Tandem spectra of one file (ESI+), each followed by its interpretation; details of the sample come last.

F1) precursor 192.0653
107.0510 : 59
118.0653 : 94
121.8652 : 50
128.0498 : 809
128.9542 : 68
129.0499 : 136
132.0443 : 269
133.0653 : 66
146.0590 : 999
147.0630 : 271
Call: [M+H]+ of C10H9NO3, probably (2-oxo-2,3-dihydro-1H-indol-3-yl)acetic acid, O=C(O)CC1C(O)=Nc2ccccc21. Class: Indoles and derivatives. RT = 3.1 min.
Chance of each structure for C10H9NO3 [M+H]+: (2-oxo-2,3-dihydro-1H-indol-3-yl)acetic acid, O=C(O)CC1C(O)=Nc2ccccc21 (0.85); none of these (0.15)
Annotated peaks: m/z 118.0653 C8H8N+ loss of C2H2O3; m/z 128.0498 C9H6N+ loss of CH2O2 + H2O; m/z 132.0443 C8H6NO+ (*C1C(O)=Nc2ccccc21); m/z 133.0653 C9H9O+ loss of CHNO2; m/z 146.0590 C9H8NO+ loss of CH2O2

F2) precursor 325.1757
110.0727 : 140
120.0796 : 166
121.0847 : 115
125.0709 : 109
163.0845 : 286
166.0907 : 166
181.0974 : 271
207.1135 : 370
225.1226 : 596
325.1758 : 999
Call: Tentative composition C16H25N2O5+. RT = 3.2 min.
Annotated peaks: m/z 120.0796 C8H10N+; m/z 121.0847 C5H13O3+; m/z 125.0709 C6H9N2O+; m/z 181.0974 C9H13N2O2+; m/z 207.1135 C11H15N2O2+; m/z 225.1226 C11H17N2O3+; m/z 325.1758 C16H25N2O5+ (precursor)

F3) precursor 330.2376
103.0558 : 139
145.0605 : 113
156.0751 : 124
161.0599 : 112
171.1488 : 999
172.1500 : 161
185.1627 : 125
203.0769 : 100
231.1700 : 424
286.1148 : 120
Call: Ion C16H32N3O4+, likely [M+H]+ of C16H31N3O4; structure open. RT = 3.2 min.
Chance of each structure for C16H31N3O4 [M+H]+: Val-Val-Ile, CCC(C)C(NC(=O)C(NC(=O)C(N)C(C)C)C(C)C)C(=O)O (0.39); COC(=O)C(NC(=O)C(NC(=O)C(N)C(C)C)C(C)C)C(C)C (0.04); Val-Val-Leu, CC(C)CC(NC(=O)C(NC(=O)C(N)C(C)C)C(C)C)C(=O)O (0.03); none of these (0.54)
Annotated peaks: m/z 145.0605 C5H9N2O3+; m/z 161.0599 C10H9O2+; m/z 171.1488 C9H19N2O+; m/z 231.1700 C11H23N2O3+ loss of C5H9NO

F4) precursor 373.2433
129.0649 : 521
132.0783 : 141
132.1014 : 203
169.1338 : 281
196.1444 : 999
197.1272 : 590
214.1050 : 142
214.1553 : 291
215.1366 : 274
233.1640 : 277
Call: Ion C17H33N4O5+, likely [M+H]+ of C17H32N4O5; structure open. RT = 3.2 min.
Annotated peaks: m/z 129.0649 C5H9N2O2+; m/z 132.1014 C6H14NO2+; m/z 169.1338 C9H17N2O+; m/z 196.1444 C10H18N3O+; m/z 197.1272 C10H17N2O2+; m/z 214.1050 C8H14N4O3+•; m/z 214.1553 C10H20N3O2+; m/z 233.1640 C14H21N2O+

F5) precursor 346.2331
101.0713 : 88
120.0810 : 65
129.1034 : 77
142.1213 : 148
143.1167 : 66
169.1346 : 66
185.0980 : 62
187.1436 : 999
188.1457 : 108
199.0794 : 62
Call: Ion C16H32N3O5+, likely [M+H]+ of C16H31N3O5; structure open. Class: Polypeptides. A better scan would help confirm this. RT = 3.3 min.
Chance of each structure for C16H31N3O5 [M+H]+: Thr-Ile-Leu, CCC(C)C(NC(=O)C(N)C(C)O)C(=O)NC(CC(C)C)C(=O)O (0.09); Thr-Ile-Ile, CCC(C)C(NC(=O)C(NC(=O)C(N)C(C)O)C(C)CC)C(=O)O (0.07); Thr-Leu-Ile, CCC(C)C(NC(=O)C(CC(C)C)NC(=O)C(N)C(C)O)C(=O)O (0.05); Thr-Leu-Leu, CC(C)CC(NC(=O)C(CC(C)C)NC(=O)C(N)C(C)O)C(=O)O (0.04); none of these (0.75)
Annotated peaks: m/z 101.0713 C4H9N2O+; m/z 120.0810 C8H10N+; m/z 142.1213 C8H16NO+; m/z 143.1167 C7H15N2O+; m/z 187.1436 C9H19N2O2+

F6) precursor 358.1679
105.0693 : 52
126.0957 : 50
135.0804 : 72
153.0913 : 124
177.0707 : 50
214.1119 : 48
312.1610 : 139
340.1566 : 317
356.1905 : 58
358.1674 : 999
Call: Tentative composition C18H21FN5O2+. RT = 3.3 min.
Annotated peaks: m/z 105.0693 C8H9+; m/z 153.0913 C9H13O2+; m/z 214.1119 C10H15FN2O2+•; m/z 312.1610 C17H19FN5+ loss of CH2O2; m/z 340.1566 C18H19FN5O+ loss of H2O; m/z 358.1674 C18H21FN5O2+ (precursor)

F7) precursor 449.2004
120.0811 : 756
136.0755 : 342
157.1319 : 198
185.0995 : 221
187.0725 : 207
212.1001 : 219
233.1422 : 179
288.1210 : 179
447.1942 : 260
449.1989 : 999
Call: Low-mass fragments fit 120.0811 C8H10N+. Often a marker: 120.0811 (phenylalanine immonium); isomers are possible. Formula: undetermined. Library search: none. RT = 3.3 min

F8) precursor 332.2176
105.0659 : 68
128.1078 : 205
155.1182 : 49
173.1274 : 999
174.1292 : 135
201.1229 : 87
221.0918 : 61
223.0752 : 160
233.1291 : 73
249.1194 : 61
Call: Ion C15H30N3O5+, likely [M+H]+ of C15H29N3O5; structure open. RT = 3.4 min.
Chance of each structure for C15H29N3O5 [M+H]+: Ser-Leu-Leu, CC(C)CC(NC(=O)C(CC(C)C)NC(=O)C(N)CO)C(=O)O (0.15); Ser-Ile-Ile, CCC(C)C(NC(=O)C(NC(=O)C(N)CO)C(C)CC)C(=O)O (0.14); Thr-Val-Leu, CC(C)CC(NC(=O)C(NC(=O)C(N)C(C)O)C(C)C)C(=O)O (0.12); Ser-Ile-Leu, CCC(C)C(NC(=O)C(N)CO)C(=O)NC(CC(C)C)C(=O)O (0.07); Ser-Leu-Ile, CCC(C)C(NC(=O)C(CC(C)C)NC(=O)C(N)CO)C(=O)O (0.06); none of these (0.46)
Annotated peaks: m/z 105.0659 C3H9N2O2+; m/z 128.1078 C7H14NO+; m/z 155.1182 C8H15N2O+; m/z 173.1274 C8H17N2O2+; m/z 201.1229 C9H17N2O3+; m/z 233.1291 C13H17N2O2+ loss of C2H13NO3

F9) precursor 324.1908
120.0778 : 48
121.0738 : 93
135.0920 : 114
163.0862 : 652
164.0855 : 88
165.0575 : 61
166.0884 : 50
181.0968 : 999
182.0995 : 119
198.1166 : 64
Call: Candidate ion formulas, none certain: C16H26N3O4+, score 0.28. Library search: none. RT = 3.4 min

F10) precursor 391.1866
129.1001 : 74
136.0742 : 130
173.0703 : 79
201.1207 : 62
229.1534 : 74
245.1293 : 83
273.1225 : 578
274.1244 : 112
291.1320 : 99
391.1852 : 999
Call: Neutral losses: C6H10O4 to 245.1293. Formula: undetermined. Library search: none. RT = 3.5 min

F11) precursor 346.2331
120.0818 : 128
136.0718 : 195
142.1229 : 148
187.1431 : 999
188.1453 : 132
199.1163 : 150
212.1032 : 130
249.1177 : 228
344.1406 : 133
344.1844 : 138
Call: Ion C16H32N3O5+, likely [M+H]+ of C16H31N3O5; structure open. Class: Polypeptides. A better scan would help confirm this. RT = 3.5 min.
Chance of each structure for C16H31N3O5 [M+H]+: Thr-Ile-Leu, CCC(C)C(NC(=O)C(N)C(C)O)C(=O)NC(CC(C)C)C(=O)O (0.09); Thr-Ile-Ile, CCC(C)C(NC(=O)C(NC(=O)C(N)C(C)O)C(C)CC)C(=O)O (0.07); Thr-Leu-Ile, CCC(C)C(NC(=O)C(CC(C)C)NC(=O)C(N)C(C)O)C(=O)O (0.05); Thr-Leu-Leu, CC(C)CC(NC(=O)C(CC(C)C)NC(=O)C(N)C(C)O)C(=O)O (0.04); none of these (0.75)
Annotated peaks: m/z 136.0718 C3H10N3O3+; m/z 142.1229 C8H16NO+; m/z 187.1431 C9H19N2O2+; m/z 212.1032 C11H16O4+•

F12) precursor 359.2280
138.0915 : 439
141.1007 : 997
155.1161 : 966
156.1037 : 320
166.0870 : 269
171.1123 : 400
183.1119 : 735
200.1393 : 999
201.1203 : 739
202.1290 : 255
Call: [M+H]+ of C16H30N4O5; a weak lead is Asn-Ile-Leu, CCC(C)C(NC(=O)C(N)CC(N)=O)C(=O)NC(CC(C)C)C(=O)O or something close to it. Class: Polypeptides. RT = 3.5 min.
Annotated peaks: m/z 138.0915 C8H12NO+; m/z 166.0870 C9H12NO2+; m/z 171.1123 C8H15N2O2+; m/z 183.1119 C9H15N2O2+; m/z 200.1393 C9H18N3O2+

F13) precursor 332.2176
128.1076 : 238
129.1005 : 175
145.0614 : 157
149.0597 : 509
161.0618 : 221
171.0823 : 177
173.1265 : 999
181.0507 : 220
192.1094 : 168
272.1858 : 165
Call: The ion is C15H30N3O5+. A better scan would help confirm this. Much of the strong signal is not assigned to this ion. RT = 3.6 min

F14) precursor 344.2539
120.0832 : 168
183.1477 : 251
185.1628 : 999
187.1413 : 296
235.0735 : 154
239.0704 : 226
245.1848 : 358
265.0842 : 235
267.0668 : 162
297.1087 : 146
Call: Tentative composition C17H34N3O4+. Much of the strong signal is not assigned to this ion. RT = 3.6 min

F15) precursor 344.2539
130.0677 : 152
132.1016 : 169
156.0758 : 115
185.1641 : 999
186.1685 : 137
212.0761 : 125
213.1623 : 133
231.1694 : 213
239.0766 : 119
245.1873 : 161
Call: Tentative composition C17H34N3O4+. RT = 3.7 min.
Chance of each structure for C17H33N3O4 [M+H]+: Val-Ile-Leu, CCC(C)C(NC(=O)C(N)C(C)C)C(=O)NC(CC(C)C)C(=O)O (0.05); Ile-Val-Leu, CCC(C)C(N)C(=O)NC(C(=O)NC(CC(C)C)C(=O)O)C(C)C (0.04); Val-Ile-Ile, CCC(C)C(NC(=O)C(NC(=O)C(N)C(C)C)C(C)CC)C(=O)O (0.04); none of these (0.87)
Annotated peaks: m/z 132.1016 C6H14NO2+; m/z 156.0758 C6H10N3O2+; m/z 185.1641 C10H21N2O+; m/z 213.1623 C16H21+; m/z 231.1694 C11H23N2O3+; m/z 245.1873 C12H25N2O3+ loss of C5H9NO

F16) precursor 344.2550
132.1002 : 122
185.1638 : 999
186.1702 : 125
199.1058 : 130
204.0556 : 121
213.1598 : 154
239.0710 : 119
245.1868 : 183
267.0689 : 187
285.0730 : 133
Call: Tentative composition C17H34N3O4+. RT = 3.8 min.
Chance of each structure for C17H33N3O4 [M+H]+: Val-Ile-Ile, CCC(C)C(NC(=O)C(NC(=O)C(N)C(C)C)C(C)CC)C(=O)O (0.14); Val-Ile-Leu, CCC(C)C(NC(=O)C(N)C(C)C)C(=O)NC(CC(C)C)C(=O)O (0.09); Val-Leu-Ile, CCC(C)C(NC(=O)C(CC(C)C)NC(=O)C(N)C(C)C)C(=O)O (0.06); none of these (0.71)
Annotated peaks: m/z 185.1638 C10H21N2O+; m/z 213.1598 C11H21N2O2+; m/z 245.1868 C12H25N2O3+ loss of C5H9NO

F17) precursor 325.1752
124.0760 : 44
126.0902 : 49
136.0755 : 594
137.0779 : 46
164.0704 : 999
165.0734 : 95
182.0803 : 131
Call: Tentative composition C16H25N2O5+. This spectrum alone may not be enough to confirm it. RT = 3.8 min.
Annotated peaks: m/z 124.0760 C7H10NO+; m/z 126.0902 C7H12NO+; m/z 136.0755 C8H10NO+; m/z 164.0704 C9H10NO2+; m/z 182.0803 C9H12NO3+

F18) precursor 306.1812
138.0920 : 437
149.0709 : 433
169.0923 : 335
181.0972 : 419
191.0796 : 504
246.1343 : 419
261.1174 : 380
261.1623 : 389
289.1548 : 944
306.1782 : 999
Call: Tentative composition C16H24N3O3+. RT = 3.8 min

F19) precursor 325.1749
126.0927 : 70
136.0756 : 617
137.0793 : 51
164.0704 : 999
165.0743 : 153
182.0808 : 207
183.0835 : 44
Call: Tentative composition C16H25N2O5+. This spectrum alone may not be enough to confirm it. RT = 3.8 min.
Annotated peaks: m/z 136.0756 C8H10NO+; m/z 164.0704 C9H10NO2+; m/z 182.0808 C9H12NO3+

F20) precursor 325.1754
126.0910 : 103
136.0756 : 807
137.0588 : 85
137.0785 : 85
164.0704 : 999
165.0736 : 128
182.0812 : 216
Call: Tentative composition C16H25N2O5+. This spectrum alone may not be enough to confirm it. RT = 3.8 min.
Annotated peaks: m/z 126.0910 C7H12NO+; m/z 136.0756 C8H10NO+; m/z 137.0588 C8H9O2+; m/z 164.0704 C9H10NO2+; m/z 182.0812 C9H12NO3+

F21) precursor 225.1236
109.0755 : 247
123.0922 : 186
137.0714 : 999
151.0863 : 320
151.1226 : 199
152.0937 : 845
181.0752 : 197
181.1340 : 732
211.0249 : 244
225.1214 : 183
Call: Ion C11H17N2O3+, likely [M+H]+ of C11H16N2O3; structure open. RT = 3.8 min.
Annotated peaks: m/z 109.0755 C6H9N2+; m/z 123.0922 C7H11N2+; m/z 137.0714 C7H9N2O+ loss of C4H8O2; m/z 151.0863 C8H11N2O+ loss of C3H6O2; m/z 151.1226 C9H15N2+ loss of C2H2O3; m/z 152.0937 C8H12N2O+•; m/z 181.1340 C10H17N2O+ loss of CO2; m/z 225.1214 C11H17N2O3+ (precursor)

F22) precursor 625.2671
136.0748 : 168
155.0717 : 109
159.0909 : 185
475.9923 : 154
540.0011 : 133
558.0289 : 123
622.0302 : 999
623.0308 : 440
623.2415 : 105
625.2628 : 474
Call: Low-mass fragments fit 159.0909 C10H11N2+. Often a marker: 159.0909 (tryptophan immonium); isomers are possible. Formula: undetermined. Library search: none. RT = 3.9 min

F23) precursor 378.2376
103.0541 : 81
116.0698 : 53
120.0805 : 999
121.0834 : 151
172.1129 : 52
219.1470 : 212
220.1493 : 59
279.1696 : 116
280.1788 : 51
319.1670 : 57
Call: [M+H]+ of C20H31N3O4; a weak lead is Val-Phe-Ile, CCC(C)C(NC(=O)C(Cc1ccccc1)NC(=O)C(N)C(C)C)C(=O)O or something close to it. RT = 4.2 min.
Chance of each structure for C20H31N3O4 [M+H]+: Val-Phe-Ile, CCC(C)C(NC(=O)C(Cc1ccccc1)NC(=O)C(N)C(C)C)C(=O)O (0.09); Phe-Val-Ile, CCC(C)C(NC(=O)C(NC(=O)C(N)Cc1ccccc1)C(C)C)C(=O)O (0.04); Val-Phe-Leu, CC(C)CC(NC(=O)C(Cc1ccccc1)NC(=O)C(N)C(C)C)C(=O)O (0.04); none of these (0.83)
Annotated peaks: m/z 103.0541 C8H7+; m/z 116.0698 C5H10NO2+; m/z 120.0805 C8H10N+; m/z 172.1129 C12H14N+; m/z 279.1696 C15H23N2O3+ loss of C5H9NO; m/z 280.1788 C18H22N3+ loss of C2H10O4; m/z 319.1670 C17H23N2O4+ loss of C3H9N

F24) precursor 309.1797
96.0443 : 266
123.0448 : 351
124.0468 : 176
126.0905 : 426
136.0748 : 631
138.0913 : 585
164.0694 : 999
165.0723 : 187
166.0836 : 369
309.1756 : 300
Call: Tentative composition C16H25N2O4+. RT = 4.2 min.
Annotated peaks: m/z 96.0443 C5H6NO+; m/z 123.0448 C7H7O2+; m/z 126.0905 C7H12NO+; m/z 136.0748 C8H10NO+; m/z 138.0913 C8H12NO+; m/z 164.0694 C9H10NO2+

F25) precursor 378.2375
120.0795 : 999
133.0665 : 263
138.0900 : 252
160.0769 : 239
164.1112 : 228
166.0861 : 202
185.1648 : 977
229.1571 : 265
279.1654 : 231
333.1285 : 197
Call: Tentative composition C20H32N3O4+. RT = 4.2 min.
Chance of each structure for C20H31N3O4 [M+H]+: Val-Ile-Phe, CCC(C)C(NC(=O)C(N)C(C)C)C(=O)NC(Cc1ccccc1)C(=O)O (0.15); Val-Leu-Phe, CC(C)CC(NC(=O)C(N)C(C)C)C(=O)NC(Cc1ccccc1)C(=O)O (0.04); Leu-Val-Phe, CC(C)CC(N)C(=O)NC(C(=O)NC(Cc1ccccc1)C(=O)O)C(C)C (0.04); Ile-Val-Phe, CCC(C)C(N)C(=O)NC(C(=O)NC(Cc1ccccc1)C(=O)O)C(C)C (0.03); none of these (0.74)
Annotated peaks: m/z 120.0795 C8H10N+; m/z 138.0900 C8H12NO+; m/z 166.0861 C9H12NO2+; m/z 185.1648 C10H21N2O+

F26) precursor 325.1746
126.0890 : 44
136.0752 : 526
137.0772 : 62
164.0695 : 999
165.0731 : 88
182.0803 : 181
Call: Tentative composition C16H25N2O5+. This spectrum alone may not be enough to confirm it. RT = 4.2 min.
Annotated peaks: m/z 136.0752 C8H10NO+; m/z 164.0695 C9H10NO2+; m/z 182.0803 C9H12NO3+

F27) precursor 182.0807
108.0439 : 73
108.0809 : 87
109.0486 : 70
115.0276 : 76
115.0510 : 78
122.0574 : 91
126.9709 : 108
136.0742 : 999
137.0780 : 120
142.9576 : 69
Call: The ion is C9H12NO3+. RT = 4.3 min

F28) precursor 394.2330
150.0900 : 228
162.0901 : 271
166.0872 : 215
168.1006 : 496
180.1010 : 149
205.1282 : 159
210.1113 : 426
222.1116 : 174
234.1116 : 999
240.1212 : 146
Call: Tentative composition C20H32N3O5+. This spectrum alone may not be enough to confirm it. RT = 4.3 min.
Annotated peaks: m/z 150.0900 C9H12NO+; m/z 162.0901 C10H12NO+; m/z 166.0872 C9H12NO2+; m/z 168.1006 C9H14NO2+; m/z 180.1010 C10H14NO2+; m/z 210.1113 C11H16NO3+; m/z 222.1116 C12H16NO3+; m/z 234.1116 C13H16NO3+; m/z 240.1212 C12H18NO4+

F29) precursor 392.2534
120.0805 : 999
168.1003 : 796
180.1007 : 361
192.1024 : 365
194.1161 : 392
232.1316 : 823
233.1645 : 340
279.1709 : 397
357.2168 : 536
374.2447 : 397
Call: Tentative composition C21H34N3O4+. RT = 4.5 min.
Chance of each structure for C21H33N3O4 [M+H]+: Ile-Phe-Leu, CCC(C)C(N)C(=O)NC(Cc1ccccc1)C(=O)NC(CC(C)C)C(=O)O (0.06); Leu-Leu-Phe, CC(C)CC(N)C(=O)NC(CC(C)C)C(=O)NC(Cc1ccccc1)C(=O)O (0.06); Leu-Phe-Leu, CC(C)CC(N)C(=O)NC(Cc1ccccc1)C(=O)NC(CC(C)C)C(=O)O (0.05); Ile-Phe-Ile, CCC(C)C(N)C(=O)NC(Cc1ccccc1)C(=O)NC(C(=O)O)C(C)CC (0.04); none of these (0.79)
Annotated peaks: m/z 120.0805 C8H10N+; m/z 180.1007 C10H14NO2+; m/z 192.1024 C11H14NO2+; m/z 194.1161 C11H16NO2+; m/z 232.1316 C14H18NO2+; m/z 233.1645 C14H21N2O+; m/z 279.1709 C15H23N2O3+; m/z 357.2168 C21H29N2O3+ loss of H2O + NH3; m/z 374.2447 C21H32N3O3+ loss of H2O

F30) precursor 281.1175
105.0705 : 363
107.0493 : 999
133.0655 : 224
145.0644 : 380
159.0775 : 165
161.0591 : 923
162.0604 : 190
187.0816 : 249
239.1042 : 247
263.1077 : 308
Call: Neutral losses: H2O to 263.1077. Low-mass fragments fit 105.0705 C8H9+. Formula: undetermined. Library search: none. RT = 4.5 min

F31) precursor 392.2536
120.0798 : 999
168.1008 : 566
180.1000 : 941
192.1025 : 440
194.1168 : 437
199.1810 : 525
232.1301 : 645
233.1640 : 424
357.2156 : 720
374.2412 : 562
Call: Ion C21H34N3O4+, likely [M+H]+ of C21H33N3O4; structure open. RT = 4.5 min.
Chance of each structure for C21H33N3O4 [M+H]+: Leu-Phe-Leu, CC(C)CC(N)C(=O)NC(Cc1ccccc1)C(=O)NC(CC(C)C)C(=O)O (0.05); Ile-Phe-Leu, CCC(C)C(N)C(=O)NC(Cc1ccccc1)C(=O)NC(CC(C)C)C(=O)O (0.04); Phe-Leu-Ile, CCC(C)C(NC(=O)C(CC(C)C)NC(=O)C(N)Cc1ccccc1)C(=O)O (0.04); Ile-Leu-Phe, CCC(C)C(N)C(=O)NC(CC(C)C)C(=O)NC(Cc1ccccc1)C(=O)O (0.03); none of these (0.84)
Annotated peaks: m/z 120.0798 C8H10N+; m/z 168.1008 C9H14NO2+; m/z 192.1025 C11H14NO2+; m/z 194.1168 C11H16NO2+; m/z 199.1810 C11H23N2O+; m/z 232.1301 C9H18N3O4+; m/z 233.1640 C14H21N2O+; m/z 357.2156 C21H29N2O3+ loss of H2O + NH3; m/z 374.2412 C21H32N3O3+ loss of H2O

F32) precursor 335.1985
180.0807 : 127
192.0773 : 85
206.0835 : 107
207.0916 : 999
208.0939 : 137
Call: [M+H]+ of C19H22N6, probably CN1CCN(Cc2ccc(-c3ccccc3-c3nn[nH]n3)cc2)CC1. Class: Benzene and substituted derivatives. RT = 4.6 min.
Chance of each structure for C19H22N6 [M+H]+: CN1CCN(Cc2ccc(-c3ccccc3-c3nn[nH]n3)cc2)CC1 (0.75); CCCCC(N)=NCc1ccc(-c2ccccc2-c2nn[nH]n2)cc1 (0.03); none of these (0.22)
Annotated peaks: m/z 180.0807 C13H10N+; m/z 206.0835 C14H10N2+•; m/z 207.0916 C14H11N2+

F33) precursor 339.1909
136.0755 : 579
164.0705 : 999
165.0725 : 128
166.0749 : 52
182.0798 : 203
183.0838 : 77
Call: Tentative composition C17H27N2O5+. Another ion of the same compound would help confirm this. RT = 4.7 min.
Annotated peaks: m/z 136.0755 C8H10NO+; m/z 164.0705 C9H10NO2+; m/z 182.0798 C9H12NO3+

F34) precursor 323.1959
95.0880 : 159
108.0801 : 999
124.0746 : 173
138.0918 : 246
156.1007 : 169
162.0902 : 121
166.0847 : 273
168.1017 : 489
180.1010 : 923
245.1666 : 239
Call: Tentative composition C17H27N2O4+. RT = 4.7 min.
Annotated peaks: m/z 108.0801 C7H10N+; m/z 124.0746 C7H10NO+; m/z 138.0918 C8H12NO+; m/z 156.1007 C8H14NO2+; m/z 162.0902 C10H12NO+; m/z 166.0847 C9H12NO2+; m/z 168.1017 C9H14NO2+; m/z 180.1010 C10H14NO2+

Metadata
Organisms in the study include: Homo sapiens, Rattus norvegicus
Mass spectrometer: maXis
Preparation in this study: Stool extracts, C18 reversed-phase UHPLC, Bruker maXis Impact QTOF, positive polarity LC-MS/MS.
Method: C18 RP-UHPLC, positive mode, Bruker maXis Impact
Material: stool
Dataset: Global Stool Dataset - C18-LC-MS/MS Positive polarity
